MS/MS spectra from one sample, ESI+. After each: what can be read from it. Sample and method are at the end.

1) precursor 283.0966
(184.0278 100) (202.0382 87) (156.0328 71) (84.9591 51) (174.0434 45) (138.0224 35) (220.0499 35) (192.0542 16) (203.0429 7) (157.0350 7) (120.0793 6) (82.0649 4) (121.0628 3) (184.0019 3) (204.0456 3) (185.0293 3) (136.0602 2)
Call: Probably not a sample metabolite as such: calcium adduct ion, CaC11H19N2O4+. Estimated probability 0.78. tR 0.7 min.

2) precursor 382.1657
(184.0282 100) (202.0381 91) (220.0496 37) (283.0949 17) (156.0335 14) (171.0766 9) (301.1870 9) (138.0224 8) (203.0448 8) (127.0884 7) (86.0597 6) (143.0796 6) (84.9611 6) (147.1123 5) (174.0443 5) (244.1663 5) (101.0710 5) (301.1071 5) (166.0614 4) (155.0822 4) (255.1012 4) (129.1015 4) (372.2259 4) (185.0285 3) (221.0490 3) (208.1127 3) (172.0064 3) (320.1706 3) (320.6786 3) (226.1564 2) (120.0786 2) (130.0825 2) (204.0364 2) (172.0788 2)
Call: Fragments with one fitting formula: 147.1123 C6H15N2O2+, 86.0597 C4H8NO+. tR 0.7 min.

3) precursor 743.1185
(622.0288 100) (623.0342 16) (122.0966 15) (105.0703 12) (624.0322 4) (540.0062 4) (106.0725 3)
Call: Fragments with one fitting formula: 122.0966 C8H12N+, 105.0703 C8H9+. tR 0.9 min.

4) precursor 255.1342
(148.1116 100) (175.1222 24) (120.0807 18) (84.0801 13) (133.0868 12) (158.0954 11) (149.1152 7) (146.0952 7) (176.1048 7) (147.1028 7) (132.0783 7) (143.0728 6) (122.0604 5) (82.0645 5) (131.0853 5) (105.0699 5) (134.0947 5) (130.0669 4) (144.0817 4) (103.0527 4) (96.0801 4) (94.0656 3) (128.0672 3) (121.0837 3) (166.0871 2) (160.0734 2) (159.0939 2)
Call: Ion C12H19N2O4+, likely [M+H]+ of C12H18N2O4; structure open. Estimated probability 0.90. tR 1.1 min.
Candidates for C12H18N2O4 [M+H]+, with the chance of each: pyrraline, NC(CCCCn1c(C=O)ccc1CO)C(=O)O 30%; none of these 70%
Peak assignments: 82.0645 C5H8N+ (loss of C7H11NO4); 84.0801 C5H10N+ (loss of C7H9NO4); 105.0699 C8H9+ (loss of C4H10N2O4); 120.0807 C8H10N+ (loss of C4H9NO4); 122.0604 C7H8NO+ (loss of C5H11NO3); 131.0853 C10H11+ (loss of C2H8N2O4); 146.0952 C10H12N+ (loss of C2H7NO4); 148.1116 C10H14N+ (loss of C2H5NO4); 158.0954 C11H12N+ (loss of CH7NO4); 175.1222 C11H15N2+ (loss of CH4O4)

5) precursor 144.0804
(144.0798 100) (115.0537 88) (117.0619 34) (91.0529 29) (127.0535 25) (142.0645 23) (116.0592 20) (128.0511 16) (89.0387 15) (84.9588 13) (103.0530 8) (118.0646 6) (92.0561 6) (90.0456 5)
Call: Ion formula C10H10N+; adduct and structure open. tR 1.6 min.

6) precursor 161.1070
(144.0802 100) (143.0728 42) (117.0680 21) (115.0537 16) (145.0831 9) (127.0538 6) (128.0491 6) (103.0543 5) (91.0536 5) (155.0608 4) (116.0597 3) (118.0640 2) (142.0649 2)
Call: [M+H]+ of C10H12N2, probably Tryptamine, NCCc1c[nH]c2ccccc12. Class: Indoles and derivatives. Estimated probability 0.83. tR 1.7 min.
Candidates for C10H12N2 [M+H]+, with the chance of each: Tryptamine, NCCc1c[nH]c2ccccc12 83%; none of these 17%
Peak assignments: 91.0536 C7H7+ (loss of C3H6N2); 103.0543 C8H7+ (loss of C2H6N2); 115.0537 C9H7+ (loss of CH6N2); 143.0728 C10H9N+•; 144.0802 C10H10N+ (loss of NH3)

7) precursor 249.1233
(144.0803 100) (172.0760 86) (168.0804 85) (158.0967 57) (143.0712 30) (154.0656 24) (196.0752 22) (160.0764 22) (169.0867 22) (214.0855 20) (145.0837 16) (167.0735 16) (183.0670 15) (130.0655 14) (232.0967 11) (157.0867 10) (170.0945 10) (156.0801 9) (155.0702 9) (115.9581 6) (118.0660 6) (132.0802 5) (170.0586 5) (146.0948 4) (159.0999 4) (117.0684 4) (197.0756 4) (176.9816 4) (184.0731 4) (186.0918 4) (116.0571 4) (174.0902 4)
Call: Ion C13H17N2O3+, likely [M+H]+ of C13H16N2O3; structure open. Estimated probability 0.82. tR 1.9 min.
Candidates for C13H16N2O3 [M+H]+, with the chance of each: 2-amino-3-[2-(2-hydroxyethyl)-1H-indol-3-yl]propanoic acid, NC(Cc1c(CCO)[nH]c2ccccc12)C(=O)O 26%; NC(CC12COCC1Nc1ccccc12)C(=O)O 6%; NC(CC12CCOC1Nc1ccccc12)C(=O)O 4%; NC(CC12OCCC1Nc1ccccc12)C(=O)O 4%; none of these 60%
Peak assignments: 130.0655 C9H8N+ (loss of C4H9NO3); 132.0802 C9H10N+ (loss of C4H7NO3); 144.0803 C10H10N+ (loss of C3H7NO3); 154.0656 C11H8N+ (loss of C2H9NO3); 156.0801 C11H10N+ (loss of C2H7NO3); 158.0967 C11H12N+ (loss of C2H5NO3); 167.0735 C12H9N+•; 168.0804 C12H10N+ (loss of CH7NO3); 172.0760 C11H10NO+ (loss of C2H7NO2); 183.0670 C12H9NO+•; 196.0752 C13H10NO+ (loss of 2 H2O + NH3); 214.0855 C13H12NO2+ (loss of H2O + NH3); 232.0967 C13H14NO3+ (loss of NH3)

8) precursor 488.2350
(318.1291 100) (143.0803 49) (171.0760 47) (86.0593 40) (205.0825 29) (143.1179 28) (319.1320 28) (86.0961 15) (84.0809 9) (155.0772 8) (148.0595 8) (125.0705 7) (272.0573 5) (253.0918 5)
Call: [M+H]+ of C20H33N5O9; a weak lead is CC(C)CC(NC(=O)CN)C(=O)N1CC(O)CC1C(=O)NCC(=O)NC(CCC(=O)O)C(=O)O or something close to it. Estimated probability 0.51. tR 2.3 min.
Candidates for C20H33N5O9 [M+H]+, with the chance of each: CC(C)CC(NC(=O)CN)C(=O)N1CC(O)CC1C(=O)NCC(=O)NC(CCC(=O)O)C(=O)O 26%; CCC(C)C(NC(=O)CN)C(=O)N1CC(O)CC1C(=O)NCC(=O)NC(CCC(=O)O)C(=O)O (in silico) 4%; none of these 70%
Peak assignments: 84.0809 C5H10N+; 86.0593 C4H8NO+; 86.0961 C5H12N+; 125.0705 C6H9N2O+; 143.0803 C6H11N2O2+; 143.1179 C7H15N2O+; 148.0595 C5H10NO4+; 171.0760 C7H11N2O3+; 318.1291 C12H20N3O7+ (loss of C8H14N2O2)

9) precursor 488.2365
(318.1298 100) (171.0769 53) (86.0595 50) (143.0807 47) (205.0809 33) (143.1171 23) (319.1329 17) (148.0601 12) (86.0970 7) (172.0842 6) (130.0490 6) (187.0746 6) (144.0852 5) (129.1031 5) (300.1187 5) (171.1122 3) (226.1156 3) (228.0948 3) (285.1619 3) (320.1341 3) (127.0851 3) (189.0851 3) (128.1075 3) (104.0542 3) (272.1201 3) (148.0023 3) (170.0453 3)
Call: [M+H]+ of C20H33N5O9; a weak lead is CC(C)CC(NC(=O)CN)C(=O)N1CC(O)CC1C(=O)NCC(=O)NC(CCC(=O)O)C(=O)O or something close to it. Estimated probability 0.52. tR 2.3 min.
Candidates for C20H33N5O9 [M+H]+, with the chance of each: CC(C)CC(NC(=O)CN)C(=O)N1CC(O)CC1C(=O)NCC(=O)NC(CCC(=O)O)C(=O)O 27%; CCC(C)C(NC(=O)CN)C(=O)N1CC(O)CC1C(=O)NCC(=O)NC(CCC(=O)O)C(=O)O (in silico) 4%; none of these 69%
Peak assignments: 86.0595 C4H8NO+; 86.0970 C5H12N+; 130.0490 C5H8NO3+; 143.0807 C6H11N2O2+; 143.1171 C7H15N2O+; 148.0601 C5H10NO4+; 171.0769 C7H11N2O3+; 187.0746 C12H11O2+; 205.0809 C7H13N2O5+; 300.1187 C12H18N3O6+ (loss of C8H16N2O3); 318.1298 C12H20N3O7+ (loss of C8H14N2O2)

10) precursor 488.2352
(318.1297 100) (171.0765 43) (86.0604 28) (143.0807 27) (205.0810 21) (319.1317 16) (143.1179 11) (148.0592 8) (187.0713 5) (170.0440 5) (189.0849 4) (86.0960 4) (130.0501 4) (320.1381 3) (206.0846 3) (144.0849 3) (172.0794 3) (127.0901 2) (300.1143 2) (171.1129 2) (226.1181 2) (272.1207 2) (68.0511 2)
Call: [M+H]+ of C20H33N5O9; a weak lead is CC(C)CC(NC(=O)CN)C(=O)N1CC(O)CC1C(=O)NCC(=O)NC(CCC(=O)O)C(=O)O or something close to it. Estimated probability 0.52. tR 2.4 min.
Candidates for C20H33N5O9 [M+H]+, with the chance of each: CC(C)CC(NC(=O)CN)C(=O)N1CC(O)CC1C(=O)NCC(=O)NC(CCC(=O)O)C(=O)O 26%; CCC(C)C(NC(=O)CN)C(=O)N1CC(O)CC1C(=O)NCC(=O)NC(CCC(=O)O)C(=O)O (in silico) 4%; none of these 70%
Peak assignments: 86.0604 C4H8NO+; 86.0960 C5H12N+; 130.0501 C5H8NO3+; 143.0807 C6H11N2O2+; 143.1179 C7H15N2O+; 148.0592 C5H10NO4+; 170.0440 C7H8NO4+; 171.0765 C7H11N2O3+; 187.0713 C7H11N2O4+; 205.0810 C7H13N2O5+; 318.1297 C12H20N3O7+ (loss of C8H14N2O2)

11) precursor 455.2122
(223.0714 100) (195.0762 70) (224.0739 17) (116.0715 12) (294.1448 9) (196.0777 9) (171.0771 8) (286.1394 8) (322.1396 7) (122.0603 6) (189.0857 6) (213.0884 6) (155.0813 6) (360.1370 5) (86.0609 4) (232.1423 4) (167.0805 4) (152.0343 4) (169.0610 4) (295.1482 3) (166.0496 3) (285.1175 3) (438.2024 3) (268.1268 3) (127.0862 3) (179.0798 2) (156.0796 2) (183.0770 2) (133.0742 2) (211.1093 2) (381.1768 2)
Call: Fragments with one fitting formula: 155.0813 C7H11N2O2+, 122.0603 C7H8NO+. tR 2.4 min.

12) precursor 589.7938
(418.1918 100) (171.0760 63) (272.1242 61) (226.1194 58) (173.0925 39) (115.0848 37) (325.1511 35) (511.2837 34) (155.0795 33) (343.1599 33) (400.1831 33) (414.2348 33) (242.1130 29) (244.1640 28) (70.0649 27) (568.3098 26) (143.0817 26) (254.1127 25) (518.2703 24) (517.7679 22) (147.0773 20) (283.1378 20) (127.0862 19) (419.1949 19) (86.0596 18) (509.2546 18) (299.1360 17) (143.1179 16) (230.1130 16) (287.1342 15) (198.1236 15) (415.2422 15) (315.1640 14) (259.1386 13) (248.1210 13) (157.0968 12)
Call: Fragments with one fitting formula: 171.0760 C7H11N2O3+, 157.0968 C7H13N2O2+, 143.1179 C7H15N2O+, 127.0862 C6H11N2O+, 86.0596 C4H8NO+, 70.0649 C4H8N+. tR 2.5 min.

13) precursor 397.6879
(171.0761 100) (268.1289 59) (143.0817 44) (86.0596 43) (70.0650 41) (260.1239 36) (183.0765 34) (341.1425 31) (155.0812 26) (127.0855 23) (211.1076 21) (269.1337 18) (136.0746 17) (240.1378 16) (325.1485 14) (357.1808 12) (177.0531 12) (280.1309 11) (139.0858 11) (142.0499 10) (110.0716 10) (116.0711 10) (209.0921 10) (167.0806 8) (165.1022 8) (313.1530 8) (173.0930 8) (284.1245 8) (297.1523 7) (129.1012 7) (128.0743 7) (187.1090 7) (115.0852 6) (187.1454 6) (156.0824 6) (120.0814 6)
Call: Fragments with one fitting formula: 171.0761 C7H11N2O3+, 165.1022 C9H13N2O+, 155.0812 C7H11N2O2+, 142.0499 C6H8NO3+, 116.0711 C5H10NO2+, 86.0596 C4H8NO+, 70.0650 C4H8N+. tR 2.5 min.

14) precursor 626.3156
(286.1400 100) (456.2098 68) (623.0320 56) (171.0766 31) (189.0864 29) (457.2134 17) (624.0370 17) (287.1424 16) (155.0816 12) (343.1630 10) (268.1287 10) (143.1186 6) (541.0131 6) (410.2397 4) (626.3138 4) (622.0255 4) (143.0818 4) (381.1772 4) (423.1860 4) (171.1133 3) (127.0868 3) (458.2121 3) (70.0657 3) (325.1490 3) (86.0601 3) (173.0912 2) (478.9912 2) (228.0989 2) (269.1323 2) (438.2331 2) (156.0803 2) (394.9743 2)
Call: Best ion formula, uncertain: C27H44N7O10+. Estimated probability 0.59. tR 2.6 min.
Peak assignments: 155.0816 C7H11N2O2+; 171.0766 C7H11N2O3+; 189.0864 C7H13N2O4+; 410.2397 C19H32N5O5+; 626.3138 C27H44N7O10+ (precursor)

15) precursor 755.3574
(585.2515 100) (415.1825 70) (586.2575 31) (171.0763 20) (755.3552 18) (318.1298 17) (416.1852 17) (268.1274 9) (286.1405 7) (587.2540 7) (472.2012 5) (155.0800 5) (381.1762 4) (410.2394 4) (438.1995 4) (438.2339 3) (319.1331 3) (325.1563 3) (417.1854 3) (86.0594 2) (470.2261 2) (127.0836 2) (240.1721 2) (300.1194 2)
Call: Best ion formula, uncertain: C32H51N8O13+. Estimated probability 0.68. tR 2.7 min.
Peak assignments: 171.0763 C7H11N2O3+; 286.1405 C13H16N7O+; 755.3552 C32H51N8O13+ (precursor)

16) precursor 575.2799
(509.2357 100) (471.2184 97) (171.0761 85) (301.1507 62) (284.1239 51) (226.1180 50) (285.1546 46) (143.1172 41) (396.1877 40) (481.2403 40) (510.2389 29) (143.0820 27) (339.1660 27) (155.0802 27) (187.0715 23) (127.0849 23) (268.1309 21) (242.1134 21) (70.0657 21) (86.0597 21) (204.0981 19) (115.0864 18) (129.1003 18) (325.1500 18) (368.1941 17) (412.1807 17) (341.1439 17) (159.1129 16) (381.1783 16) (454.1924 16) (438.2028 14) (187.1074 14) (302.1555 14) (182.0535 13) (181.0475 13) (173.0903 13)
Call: Fragments with one fitting formula: 171.0761 C7H11N2O3+, 115.0864 C5H11N2O+, 86.0597 C4H8NO+, 70.0657 C4H8N+. tR 2.8 min.

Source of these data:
Organism or sample type: Acinonyx jubatus
Acquired on: maXis
Health: healthy
Material: feces
Method: C18 positive ESI maXis
Time: DAY 88
Title: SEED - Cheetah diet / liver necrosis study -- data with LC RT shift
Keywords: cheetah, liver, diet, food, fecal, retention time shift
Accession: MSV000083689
